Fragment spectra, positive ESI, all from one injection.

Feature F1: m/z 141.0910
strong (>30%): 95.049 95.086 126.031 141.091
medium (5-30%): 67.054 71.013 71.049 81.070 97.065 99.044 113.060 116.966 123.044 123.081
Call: Losses from the precursor: H2O to 123.081, CH2O2 to 95.086, C2H6O to 95.049, C2H4O2 to 81.070. Ion C8H13O2+, likely [M+H]+ of C8H12O2; structure open. Elutes at 595 s.

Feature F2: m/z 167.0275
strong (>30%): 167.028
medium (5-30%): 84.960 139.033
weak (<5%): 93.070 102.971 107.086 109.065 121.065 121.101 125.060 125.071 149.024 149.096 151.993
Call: Losses from the precursor: CO to 139.033. Formula: undetermined. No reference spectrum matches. Elutes at 599 s.

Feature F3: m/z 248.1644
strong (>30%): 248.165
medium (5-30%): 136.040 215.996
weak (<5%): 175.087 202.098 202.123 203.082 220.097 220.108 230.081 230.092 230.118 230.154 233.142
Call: Best ion formula, uncertain: C15H22NO2+. Elutes at 601 s.

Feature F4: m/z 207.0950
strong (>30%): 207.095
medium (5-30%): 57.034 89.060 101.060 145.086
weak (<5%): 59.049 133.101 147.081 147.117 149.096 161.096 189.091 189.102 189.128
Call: Fragments with one fitting formula: 147.117 C11H15+, 133.101 C10H13+. Formula: undetermined. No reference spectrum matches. Elutes at 604 s.

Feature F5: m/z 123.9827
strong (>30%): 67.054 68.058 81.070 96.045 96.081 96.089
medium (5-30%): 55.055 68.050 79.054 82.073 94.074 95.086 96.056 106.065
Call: Formula: undetermined. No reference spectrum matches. Elutes at 606 s.

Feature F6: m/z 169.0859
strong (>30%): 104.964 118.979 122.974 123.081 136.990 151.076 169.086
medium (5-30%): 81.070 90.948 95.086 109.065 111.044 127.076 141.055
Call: Losses from the precursor: H2O to 151.076, CH2O2 to 123.081, C2H4O2 to 109.065, C2H2O3 to 95.086. Ion C9H13O3+, likely [M+H]+ of C9H12O3; structure open. Elutes at 607 s.

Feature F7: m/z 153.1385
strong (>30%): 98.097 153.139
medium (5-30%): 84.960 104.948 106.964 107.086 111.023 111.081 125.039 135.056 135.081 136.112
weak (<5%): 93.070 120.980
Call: Losses from the precursor: NH3 to 136.112. Best ion formula, uncertain: C9H17N2+. Elutes at 609 s.

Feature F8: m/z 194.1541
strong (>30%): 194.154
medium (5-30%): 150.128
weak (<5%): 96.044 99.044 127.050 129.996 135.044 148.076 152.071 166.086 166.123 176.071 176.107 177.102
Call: Losses from the precursor: C2H4 to 166.123. Composition C12H20NO+; not identified further. Elutes at 611 s.

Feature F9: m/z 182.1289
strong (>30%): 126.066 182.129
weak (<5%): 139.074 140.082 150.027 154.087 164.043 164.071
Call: Losses from the precursor: C4H8 to 126.066. Best ion formula, uncertain: C9H16N3O+. Elutes at 612 s.

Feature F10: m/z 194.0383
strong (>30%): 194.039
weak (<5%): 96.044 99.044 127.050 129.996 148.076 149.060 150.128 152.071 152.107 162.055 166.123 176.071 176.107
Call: Formula: undetermined. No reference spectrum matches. Elutes at 612 s.

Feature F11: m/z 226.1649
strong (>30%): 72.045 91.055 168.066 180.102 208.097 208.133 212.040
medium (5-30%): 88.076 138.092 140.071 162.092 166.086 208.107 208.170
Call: Best ion formula, uncertain: C9H24NO5+. This scan alone may not settle the call. Elutes at 620 s.

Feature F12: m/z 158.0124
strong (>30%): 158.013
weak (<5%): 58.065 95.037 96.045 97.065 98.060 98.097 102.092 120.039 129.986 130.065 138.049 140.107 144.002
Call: Formula: undetermined. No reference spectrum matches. Elutes at 620 s.

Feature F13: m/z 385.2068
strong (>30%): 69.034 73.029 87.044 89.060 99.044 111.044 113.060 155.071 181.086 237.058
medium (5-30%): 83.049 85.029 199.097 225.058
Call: Ion C16H33O10+, likely [M+H]+ of C16H32O10; structure open. Elutes at 622 s.

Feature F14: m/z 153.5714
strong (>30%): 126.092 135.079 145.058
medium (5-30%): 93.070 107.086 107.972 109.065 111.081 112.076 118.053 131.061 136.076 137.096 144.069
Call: Formula: undetermined. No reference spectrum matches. Elutes at 623 s.

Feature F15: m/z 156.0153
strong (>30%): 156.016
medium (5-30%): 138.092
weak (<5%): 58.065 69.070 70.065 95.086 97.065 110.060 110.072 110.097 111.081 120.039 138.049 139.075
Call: Losses from the precursor: HCl to 120.039. Formula: undetermined. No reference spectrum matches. Elutes at 624 s.

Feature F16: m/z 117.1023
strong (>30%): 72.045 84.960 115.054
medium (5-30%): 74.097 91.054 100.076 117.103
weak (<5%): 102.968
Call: Losses from the precursor: NH3 to 100.076, HNCO to 74.097, C2H7N to 72.045. Tentatively 1,1-diethylurea, CCN(CC)C(N)=O or a related isomer (C5H12N2O, [M+H]+). Likely class: Organic carbonic acids and derivatives. Elutes at 625 s.
Candidates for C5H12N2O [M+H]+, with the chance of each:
- 1,1-diethylurea, CCN(CC)C(N)=O 0.42
- other 0.58

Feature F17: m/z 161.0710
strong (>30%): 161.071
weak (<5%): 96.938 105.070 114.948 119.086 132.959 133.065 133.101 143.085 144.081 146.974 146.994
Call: Best ion formula, uncertain: C9H9N2O+. Elutes at 627 s.

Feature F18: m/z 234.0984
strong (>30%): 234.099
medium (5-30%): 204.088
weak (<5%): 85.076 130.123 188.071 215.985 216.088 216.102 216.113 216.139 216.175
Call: Losses from the precursor: H2O to 216.088, CH2O to 204.088. Fragments with one fitting formula: 130.123 C7H16NO+, 85.076 C4H9N2+. Formula: undetermined. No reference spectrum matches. Elutes at 627 s.

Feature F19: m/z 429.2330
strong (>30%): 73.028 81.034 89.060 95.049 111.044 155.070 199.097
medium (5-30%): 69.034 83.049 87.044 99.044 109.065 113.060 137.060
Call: Ion C18H37O11+, likely [M+H]+ of C18H36O11; structure open. Likely class: Organooxygen compounds. Elutes at 629 s.

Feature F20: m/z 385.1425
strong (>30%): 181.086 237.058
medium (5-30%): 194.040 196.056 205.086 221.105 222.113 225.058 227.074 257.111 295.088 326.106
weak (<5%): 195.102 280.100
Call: Ion C17H25N2O6S+, likely [M+H]+ of C17H24N2O6S; structure open. Elutes at 631 s.

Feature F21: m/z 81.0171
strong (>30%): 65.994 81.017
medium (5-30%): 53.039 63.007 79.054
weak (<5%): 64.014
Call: Losses from the precursor: H2O to 63.007. Formula: undetermined. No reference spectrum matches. Elutes at 632 s.

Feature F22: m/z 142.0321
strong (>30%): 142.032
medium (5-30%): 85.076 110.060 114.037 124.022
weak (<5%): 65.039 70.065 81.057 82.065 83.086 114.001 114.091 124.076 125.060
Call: Losses from the precursor: H2O to 124.022, CO to 114.037, C2H4 to 114.001. Ion C6H8NOS+, likely [M+H]+ of C6H7NOS; structure open. Elutes at 632 s.
Candidates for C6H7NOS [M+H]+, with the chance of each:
- CC(=O)C1=CSC=CN1 (in silico) 0.08
- 1-hydroxy-3-methylpyridine-4-thione, Cc1cn(O)ccc1=S 0.07
- 4-prop-2-enyl-1,2-thiazol-3-one, C=CCc1cs[nH]c1=O 0.04
- other 0.81

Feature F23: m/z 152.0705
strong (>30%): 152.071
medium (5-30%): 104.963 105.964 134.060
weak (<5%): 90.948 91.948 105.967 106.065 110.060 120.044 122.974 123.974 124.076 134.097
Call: Losses from the precursor: H2O to 134.060, CO to 124.076, C2H2O to 110.060, CH2O2 to 106.065. Composition C8H10NO2+; not identified further. Elutes at 634 s.

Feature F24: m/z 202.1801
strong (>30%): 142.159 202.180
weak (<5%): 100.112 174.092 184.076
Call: Losses from the precursor: C2H4O2 to 142.159. [M+H]+ of C11H23NO2, probably 4-Hydroxy-1-(2-hydroxyethyl)-2,2,6,6-tetramethylpiperidine, CC1(C)CC(O)CC(C)(C)N1CCO. This scan alone may not settle the call. Elutes at 639 s.
Candidates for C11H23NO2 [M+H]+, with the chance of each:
- 4-Hydroxy-1-(2-hydroxyethyl)-2,2,6,6-tetramethylpiperidine, CC1(C)CC(O)CC(C)(C)N1CCO 0.79
- other 0.21

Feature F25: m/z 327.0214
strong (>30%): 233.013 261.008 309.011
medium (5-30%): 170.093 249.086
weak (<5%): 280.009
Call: Losses from the precursor: H2O to 309.011. [M+H]+ of C11H10N4O4S2; best candidate, uncertain: Hirudonucleodisulfide b, CSc1c(C(O)CO)sc2nc3[nH]c(=O)[nH]c(=O)c3nc12. Likely class: Pteridines and derivatives. This scan alone may not settle the call. Elutes at 640 s.
Candidates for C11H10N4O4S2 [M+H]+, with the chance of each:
- Hirudonucleodisulfide b, CSc1c(C(O)CO)sc2nc3[nH]c(=O)[nH]c(=O)c3nc12 0.63
- other 0.37

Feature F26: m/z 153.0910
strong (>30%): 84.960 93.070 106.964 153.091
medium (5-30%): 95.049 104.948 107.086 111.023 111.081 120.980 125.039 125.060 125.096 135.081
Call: Losses from the precursor: H2O to 135.081, C2H2O to 111.081, CH2O2 to 107.086, C2H4O2 to 93.070. Composition C9H13O2+; not identified further. Elutes at 641 s.

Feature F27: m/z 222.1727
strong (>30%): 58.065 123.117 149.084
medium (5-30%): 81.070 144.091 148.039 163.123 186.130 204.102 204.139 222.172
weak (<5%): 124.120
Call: Best ion formula, uncertain: C11H20N5+. The call may need more than this one scan. Elutes at 642 s.

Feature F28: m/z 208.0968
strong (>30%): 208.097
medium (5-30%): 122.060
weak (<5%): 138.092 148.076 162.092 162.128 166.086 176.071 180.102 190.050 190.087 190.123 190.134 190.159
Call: Losses from the precursor: H2O to 190.087, CO to 180.102, C2H2O to 166.086, CH2O2 to 162.092. Ion C11H14NO3+, likely [M+H]+ of C11H13NO3; structure open. Elutes at 646 s.

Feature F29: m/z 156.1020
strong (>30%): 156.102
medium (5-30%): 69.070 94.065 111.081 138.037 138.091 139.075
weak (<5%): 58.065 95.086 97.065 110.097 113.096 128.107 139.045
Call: Losses from the precursor: NH3 to 139.075, H2O to 138.091, HNCO to 113.096, CH3NO to 111.081. Ion C8H14NO2+, likely [M+H]+ of C8H13NO2; structure open. Elutes at 647 s.
Candidates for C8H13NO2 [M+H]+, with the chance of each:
- Bemegride, CCC1(C)CC(=O)NC(=O)C1 0.15
- other 0.85

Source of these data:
Acquired on: Q Exactive HF
Study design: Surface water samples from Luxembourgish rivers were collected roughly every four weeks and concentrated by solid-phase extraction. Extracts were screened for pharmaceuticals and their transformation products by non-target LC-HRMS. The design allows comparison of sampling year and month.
Method: LC-HRMS Q Exactive HF, positive mode
Material: river surface water
Extract: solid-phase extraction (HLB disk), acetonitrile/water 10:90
Setting: river, Luxembourg monitoring
Project: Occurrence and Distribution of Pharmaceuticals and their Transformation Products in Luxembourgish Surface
